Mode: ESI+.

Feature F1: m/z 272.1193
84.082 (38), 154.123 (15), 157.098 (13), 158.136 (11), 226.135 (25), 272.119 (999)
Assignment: The ion is C18H14N3+. This scan alone may not settle the call. Observed at 8.2 min.

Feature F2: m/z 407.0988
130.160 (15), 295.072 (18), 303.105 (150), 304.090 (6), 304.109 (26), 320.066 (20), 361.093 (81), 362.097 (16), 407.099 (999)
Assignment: Precursor loses CH2O2 to 361.093. By mass alone: 130.160 C8H20N+. No confident formula. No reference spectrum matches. Observed at 8.0 min.

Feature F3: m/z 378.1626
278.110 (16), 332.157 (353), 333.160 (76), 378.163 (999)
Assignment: Best ion formula, uncertain: C22H21FN3O2+. Observed at 8.0 min.
Peak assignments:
378.163 precursor
332.157 C21H19FN3+ (loss of CH2O2)
278.110 C17H13FN3+

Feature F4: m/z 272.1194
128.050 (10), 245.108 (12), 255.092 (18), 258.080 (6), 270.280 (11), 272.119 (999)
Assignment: Best ion formula, uncertain: C18H14N3+. Observed at 8.6 min.

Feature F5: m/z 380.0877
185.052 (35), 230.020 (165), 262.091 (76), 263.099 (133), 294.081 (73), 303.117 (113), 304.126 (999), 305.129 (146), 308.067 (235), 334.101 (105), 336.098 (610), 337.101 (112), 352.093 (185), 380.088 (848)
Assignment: Precursor loses CO to 352.093, CO2 to 336.098. Tentative formulas, best first: C14H23ClN3O3S2+ 0.11; C20H15FN3O2S+ 0.10. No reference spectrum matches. Observed at 8.3 min.

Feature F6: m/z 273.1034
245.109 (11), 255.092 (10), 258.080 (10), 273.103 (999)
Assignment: C18H13N2O+; most likely C18H12N2O as [M+H]+. No structure assigned. Observed at 8.6 min.
Peak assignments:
273.103 precursor
258.080 C17H10N2O+•
255.092 C18H11N2+ (loss of H2O)
245.109 C17H13N2+ (loss of CO)
Possible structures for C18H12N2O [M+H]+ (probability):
5,7-dihydroindolo[2,3-b]carbazol-6-ol, Oc1c2[nH]c3ccccc3c2cc2c1[nH]c1ccccc12: 0.24
11,12-dihydroindolo[2,3-a]carbazol-5-ol, Oc1cc2c3ccccc3[nH]c2c2[nH]c3ccccc3c12: 0.22
O=C1C2=C3Nc4ccccc4C3C=CN2c2ccccc21: 0.14
3-(quinolin-8-ylmethylidene)-1H-indol-2-one, O=C1Nc2ccccc2C1=Cc1cccc2cccnc12: 0.05
other: 0.35

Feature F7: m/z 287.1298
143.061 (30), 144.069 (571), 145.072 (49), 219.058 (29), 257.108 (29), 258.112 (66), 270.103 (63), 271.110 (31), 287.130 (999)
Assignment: Best ion formula, uncertain: C18H15N4+. Observed at 8.4 min.
Peak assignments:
287.130 precursor
270.103 C18H12N3+ (loss of NH3)
144.069 C9H8N2+•
143.061 C9H7N2+

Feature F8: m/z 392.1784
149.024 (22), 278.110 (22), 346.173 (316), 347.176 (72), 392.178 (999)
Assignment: Precursor loses CH2O2 to 346.173. Tentative formulas, best first: C23H23FN3O2+ 0.10. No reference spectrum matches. Observed at 8.2 min.

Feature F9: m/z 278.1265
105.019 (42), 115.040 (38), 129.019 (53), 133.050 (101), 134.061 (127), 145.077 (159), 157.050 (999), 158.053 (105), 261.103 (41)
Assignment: By mass alone: 145.077 C9H9N2+. No confident formula. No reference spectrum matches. Observed at 8.1 min.

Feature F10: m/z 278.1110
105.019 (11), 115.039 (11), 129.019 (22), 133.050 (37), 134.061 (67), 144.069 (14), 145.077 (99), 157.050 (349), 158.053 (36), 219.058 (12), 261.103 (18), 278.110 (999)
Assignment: By mass alone: 157.050 C7H9O4+, 133.050 C5H9O4+, 129.019 C5H5O4+. No confident formula. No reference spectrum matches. Observed at 8.1 min.

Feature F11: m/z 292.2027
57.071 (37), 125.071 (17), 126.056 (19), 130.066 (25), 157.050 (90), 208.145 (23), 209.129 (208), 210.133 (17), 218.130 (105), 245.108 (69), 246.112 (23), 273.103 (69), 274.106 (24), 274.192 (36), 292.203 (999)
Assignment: C16H26N3O2+; most likely C16H25N3O2 as [M+H]+. No structure assigned. Observed at 8.5 min.
Peak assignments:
292.203 precursor
274.192 C16H24N3O+ (loss of H2O)
218.130 C12H16N3O+ (loss of C4H10O)
209.129 C11H17N2O2+ (loss of C5H9N)
208.145 C11H18N3O+ (loss of C5H8O)
130.066 C9H8N+
126.056 C6H8NO2+
125.071 C6H9N2O+
57.071 C4H9+
Possible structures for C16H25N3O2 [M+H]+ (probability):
Cc1cnc(NC(=O)C(C)(C)C)cc1NC(=O)C(C)(C)C (in silico): 0.15
Cc1cc(NC(=O)C(C)(C)C)ncc1NC(=O)C(C)(C)C: 0.08
other: 0.77

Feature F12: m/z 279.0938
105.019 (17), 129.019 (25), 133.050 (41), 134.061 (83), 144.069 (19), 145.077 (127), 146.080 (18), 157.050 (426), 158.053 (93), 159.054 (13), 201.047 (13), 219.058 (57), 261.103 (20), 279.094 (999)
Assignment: Best ion formula, uncertain: C18H16OP+. This scan alone may not settle the call. Observed at 8.2 min.

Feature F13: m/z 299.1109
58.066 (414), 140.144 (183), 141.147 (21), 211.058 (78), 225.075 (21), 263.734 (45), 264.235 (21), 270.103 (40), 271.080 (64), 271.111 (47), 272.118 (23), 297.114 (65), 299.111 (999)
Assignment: The ion is C12H20NaO7+. This scan alone may not settle the call. Observed at 8.4 min.

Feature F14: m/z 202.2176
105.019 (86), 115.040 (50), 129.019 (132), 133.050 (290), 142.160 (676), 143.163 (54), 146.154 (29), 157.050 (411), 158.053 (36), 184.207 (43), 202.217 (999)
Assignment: C12H28NO+; most likely C12H27NO as [M+H]+. No structure assigned. Observed at 8.1 min.

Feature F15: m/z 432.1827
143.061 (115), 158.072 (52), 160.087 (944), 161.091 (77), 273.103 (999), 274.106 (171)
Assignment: By mass alone: 160.087 C9H10N3+, 158.072 C9H8N3+, 143.061 C9H7N2+. Tentative formulas, best first: C19H26N7O3S+ 0.13. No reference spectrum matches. Observed at 8.4 min.

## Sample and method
Organism or sample type: Homo sapiens
MS platform: Q Exactive
Material: cultured cells
Title: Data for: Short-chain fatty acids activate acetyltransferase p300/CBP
